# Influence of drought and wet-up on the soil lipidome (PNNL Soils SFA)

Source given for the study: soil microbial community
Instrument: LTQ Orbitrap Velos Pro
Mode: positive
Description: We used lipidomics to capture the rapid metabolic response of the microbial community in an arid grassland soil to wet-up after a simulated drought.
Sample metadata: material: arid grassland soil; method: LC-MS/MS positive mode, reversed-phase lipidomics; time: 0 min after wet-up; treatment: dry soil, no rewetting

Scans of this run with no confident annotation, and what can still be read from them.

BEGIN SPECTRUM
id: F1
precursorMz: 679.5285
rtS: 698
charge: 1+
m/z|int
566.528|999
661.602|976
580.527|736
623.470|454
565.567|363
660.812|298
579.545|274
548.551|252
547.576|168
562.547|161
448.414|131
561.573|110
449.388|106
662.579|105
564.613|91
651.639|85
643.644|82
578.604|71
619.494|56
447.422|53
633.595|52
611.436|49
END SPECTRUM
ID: Reads as inorganic or metal-containing ion.

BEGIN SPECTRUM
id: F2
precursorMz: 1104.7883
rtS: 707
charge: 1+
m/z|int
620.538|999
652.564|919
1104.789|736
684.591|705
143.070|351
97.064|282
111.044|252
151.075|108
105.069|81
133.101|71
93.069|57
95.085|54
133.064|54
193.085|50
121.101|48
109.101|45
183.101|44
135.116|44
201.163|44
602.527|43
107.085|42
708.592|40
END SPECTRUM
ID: Fragments with one fitting formula: 143.070 C7H11O3+, 133.101 C10H13+, 111.044 C6H7O2+, 105.069 C8H9+, 97.064 C6H9O+, 95.085 C7H11+, 93.069 C7H9+.

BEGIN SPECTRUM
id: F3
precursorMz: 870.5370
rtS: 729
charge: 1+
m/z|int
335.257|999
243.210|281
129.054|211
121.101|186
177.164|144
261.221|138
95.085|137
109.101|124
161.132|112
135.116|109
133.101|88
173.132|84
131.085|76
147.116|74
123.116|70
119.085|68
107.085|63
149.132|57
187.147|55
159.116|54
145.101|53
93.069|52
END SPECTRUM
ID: Fragments with one fitting formula: 173.132 C13H17+, 161.132 C12H17+, 159.116 C12H15+, 149.132 C11H17+, 147.116 C11H15+, 145.101 C11H13+, 135.116 C10H15+, 133.101 C10H13+, 131.085 C10H11+, 129.054 C6H9O3+, 123.116 C9H15+, 121.101 C9H13+, 119.085 C9H11+, 109.101 C8H13+, 107.085 C8H11+, 95.085 C7H11+, 93.069 C7H9+.

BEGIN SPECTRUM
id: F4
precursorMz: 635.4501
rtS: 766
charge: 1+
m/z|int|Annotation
617.439|999|C37H61O7+ (H2O lost)
567.360|229|
618.409|112|
599.412|99|
511.360|79|C29H51O7+ (C8H12O lost)
499.265|53|
509.442|47|
600.464|36|
579.359|36|
603.507|30|
443.296|30|
591.482|30|
577.149|27|
371.275|27|
565.506|26|
465.284|24|
549.549|23|
575.528|23|
533.441|21|
431.392|21|
417.241|21|
521.745|21|
END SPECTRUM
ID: Ion formula probably C37H63O8+.

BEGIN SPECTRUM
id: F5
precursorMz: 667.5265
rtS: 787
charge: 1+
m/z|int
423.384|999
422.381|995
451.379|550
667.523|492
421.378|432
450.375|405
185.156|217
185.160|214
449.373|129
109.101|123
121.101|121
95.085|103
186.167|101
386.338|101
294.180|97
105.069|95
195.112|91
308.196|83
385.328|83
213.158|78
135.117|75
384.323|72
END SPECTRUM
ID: Fragments with one fitting formula: 121.101 C9H13+, 109.101 C8H13+, 105.069 C8H9+, 95.085 C7H11+.

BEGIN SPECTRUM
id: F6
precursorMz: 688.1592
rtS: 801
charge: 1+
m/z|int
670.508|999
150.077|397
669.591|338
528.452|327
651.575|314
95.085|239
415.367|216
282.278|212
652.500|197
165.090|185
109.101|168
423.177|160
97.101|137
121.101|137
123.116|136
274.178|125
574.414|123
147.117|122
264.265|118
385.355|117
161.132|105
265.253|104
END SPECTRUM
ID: Fragments with one fitting formula: 161.132 C12H17+, 150.077 C6H8N5+, 147.117 C11H15+, 123.116 C9H15+, 121.101 C9H13+, 109.101 C8H13+, 97.101 C7H13+, 95.085 C7H11+.

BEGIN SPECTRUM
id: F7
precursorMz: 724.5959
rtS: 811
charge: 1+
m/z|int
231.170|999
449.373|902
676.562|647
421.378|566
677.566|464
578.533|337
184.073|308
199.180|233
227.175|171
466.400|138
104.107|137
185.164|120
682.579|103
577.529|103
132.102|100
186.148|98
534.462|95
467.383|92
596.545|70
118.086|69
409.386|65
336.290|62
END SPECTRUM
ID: Fragments with one fitting formula: 132.102 C6H14NO2+, 118.086 C5H12NO2+, 104.107 C5H14NO+.

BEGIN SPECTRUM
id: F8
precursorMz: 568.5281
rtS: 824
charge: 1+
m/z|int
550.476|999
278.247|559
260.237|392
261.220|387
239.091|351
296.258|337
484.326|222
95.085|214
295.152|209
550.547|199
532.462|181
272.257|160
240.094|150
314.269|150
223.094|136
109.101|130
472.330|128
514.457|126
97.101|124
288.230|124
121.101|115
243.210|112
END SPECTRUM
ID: Fragments with one fitting formula: 121.101 C9H13+, 109.101 C8H13+, 97.101 C7H13+, 95.085 C7H11+.

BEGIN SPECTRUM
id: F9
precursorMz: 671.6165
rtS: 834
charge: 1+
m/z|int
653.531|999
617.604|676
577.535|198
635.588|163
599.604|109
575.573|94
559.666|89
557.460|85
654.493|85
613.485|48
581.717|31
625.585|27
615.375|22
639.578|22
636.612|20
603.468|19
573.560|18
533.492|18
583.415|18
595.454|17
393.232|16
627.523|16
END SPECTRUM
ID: Reads as inorganic or metal-containing ion.

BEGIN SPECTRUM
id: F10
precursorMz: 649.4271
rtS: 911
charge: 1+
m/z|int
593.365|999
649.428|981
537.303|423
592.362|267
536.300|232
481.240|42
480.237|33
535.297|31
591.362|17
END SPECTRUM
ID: Formula candidates: C35H62NaO9+ 0.18; C37H61O9+ 0.15. Precursor loses C4H8 to 593.365.

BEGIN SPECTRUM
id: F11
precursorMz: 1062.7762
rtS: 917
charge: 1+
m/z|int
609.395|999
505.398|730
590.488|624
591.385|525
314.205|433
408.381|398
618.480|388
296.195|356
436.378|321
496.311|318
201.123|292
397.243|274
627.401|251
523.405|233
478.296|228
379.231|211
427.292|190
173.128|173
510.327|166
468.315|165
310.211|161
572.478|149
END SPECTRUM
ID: Fragments with one fitting formula: 173.128 C8H17N2O2+.

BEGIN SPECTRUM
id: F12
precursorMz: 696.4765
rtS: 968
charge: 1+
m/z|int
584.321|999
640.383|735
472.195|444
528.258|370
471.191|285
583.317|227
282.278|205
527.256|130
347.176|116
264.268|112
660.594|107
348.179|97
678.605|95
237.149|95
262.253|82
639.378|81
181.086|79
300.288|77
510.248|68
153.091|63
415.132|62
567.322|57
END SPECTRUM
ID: Fragments with one fitting formula: 153.091 C9H13O2+.

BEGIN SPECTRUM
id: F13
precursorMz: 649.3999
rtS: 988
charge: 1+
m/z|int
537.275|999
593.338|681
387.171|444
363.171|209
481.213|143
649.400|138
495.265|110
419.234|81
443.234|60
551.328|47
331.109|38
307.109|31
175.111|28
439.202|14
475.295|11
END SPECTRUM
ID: Formula candidates: C40H58O5P+ 0.33; C30H57N4O11+ 0.11. Precursor loses C4H8 to 593.338.

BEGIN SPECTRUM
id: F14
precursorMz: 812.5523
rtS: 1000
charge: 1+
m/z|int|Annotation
551.547|999|
313.253|884|C22H33O+
539.324|859|C26H51O9S+
794.698|295|
465.268|120|C22H41O10+
777.618|87|
569.525|85|
331.249|41|
795.568|31|
568.564|24|
776.774|24|
586.576|22|
744.537|19|
780.715|16|
552.312|15|
671.576|14|
END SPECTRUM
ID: The ion is C41H82NO12S+. A better scan would help confirm this.

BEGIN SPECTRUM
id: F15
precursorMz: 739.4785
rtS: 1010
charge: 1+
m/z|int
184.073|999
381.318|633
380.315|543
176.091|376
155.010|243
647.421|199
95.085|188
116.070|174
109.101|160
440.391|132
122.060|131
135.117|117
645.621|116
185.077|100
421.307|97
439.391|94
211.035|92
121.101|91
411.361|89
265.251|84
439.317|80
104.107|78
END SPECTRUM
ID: Fragments with one fitting formula: 135.117 C10H15+, 122.060 C7H8NO+, 121.101 C9H13+, 116.070 C5H10NO2+, 109.101 C8H13+, 104.107 C5H14NO+, 95.085 C7H11+.

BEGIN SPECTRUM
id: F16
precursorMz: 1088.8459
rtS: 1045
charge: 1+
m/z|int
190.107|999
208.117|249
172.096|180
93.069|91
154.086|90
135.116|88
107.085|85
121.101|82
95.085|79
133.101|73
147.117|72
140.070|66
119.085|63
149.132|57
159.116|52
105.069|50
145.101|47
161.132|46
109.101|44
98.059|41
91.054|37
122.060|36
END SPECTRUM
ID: Fragments with one fitting formula: 172.096 C8H14NO3+, 159.116 C12H15+, 154.086 C8H12NO2+, 149.132 C11H17+, 147.117 C11H15+, 140.070 C7H10NO2+, 135.116 C10H15+, 133.101 C10H13+, 121.101 C9H13+, 119.085 C9H11+, 107.085 C8H11+, 105.069 C8H9+, 95.085 C7H11+, 93.069 C7H9+.

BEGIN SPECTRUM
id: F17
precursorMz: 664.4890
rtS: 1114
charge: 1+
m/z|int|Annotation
523.508|999|C34H67O3+ (CH4NO5P lost)
646.621|208|
645.696|56|
608.438|43|
628.666|27|
632.691|23|
282.247|22|
424.398|18|
300.243|18|
136.954|14|
509.538|14|
607.591|10|
END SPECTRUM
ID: The ion is C35H71NO8P+. Class: Glycerophospholipids. A better scan would help confirm this.

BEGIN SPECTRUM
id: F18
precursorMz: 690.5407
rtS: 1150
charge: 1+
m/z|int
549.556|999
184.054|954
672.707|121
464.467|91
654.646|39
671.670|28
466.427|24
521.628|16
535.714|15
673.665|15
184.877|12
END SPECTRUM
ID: Ion formula probably C38H77NO7P+. A better scan would help confirm this.

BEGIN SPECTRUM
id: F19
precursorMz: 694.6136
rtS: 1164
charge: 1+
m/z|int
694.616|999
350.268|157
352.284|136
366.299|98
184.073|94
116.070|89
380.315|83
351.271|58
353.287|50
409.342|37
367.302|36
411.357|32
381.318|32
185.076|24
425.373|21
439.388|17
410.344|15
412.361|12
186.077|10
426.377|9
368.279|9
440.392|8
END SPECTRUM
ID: Formula candidates: C43H84NO3S+ 0.68. Top candidate: [M+H]+ of C43H83NO3S. If C43H84NO3S+: fragment formulas: 380.315 C23H42NO3+, 366.299 C22H40NO3+, 352.284 C21H38NO3+, 350.268 C21H36NO3+, 116.070 C5H10NO2+.

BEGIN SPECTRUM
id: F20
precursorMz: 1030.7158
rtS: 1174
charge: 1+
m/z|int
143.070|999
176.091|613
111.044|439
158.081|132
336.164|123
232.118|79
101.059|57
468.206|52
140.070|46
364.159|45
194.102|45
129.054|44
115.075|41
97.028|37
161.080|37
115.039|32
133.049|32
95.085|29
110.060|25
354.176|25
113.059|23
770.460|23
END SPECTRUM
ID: Fragments with one fitting formula: 158.081 C7H12NO3+, 143.070 C7H11O3+, 111.044 C6H7O2+, 101.059 C5H9O2+.

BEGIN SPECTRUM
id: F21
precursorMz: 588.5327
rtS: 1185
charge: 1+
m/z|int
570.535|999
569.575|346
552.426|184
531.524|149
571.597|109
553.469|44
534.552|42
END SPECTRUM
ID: Reads as inorganic or metal-containing ion.

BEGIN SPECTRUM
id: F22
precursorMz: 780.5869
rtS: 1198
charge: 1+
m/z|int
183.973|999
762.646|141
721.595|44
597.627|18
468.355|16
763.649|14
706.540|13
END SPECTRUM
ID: Ion formula probably C45H83NO7P+. Some main peaks are unassigned, so the spectrum may be mixed.
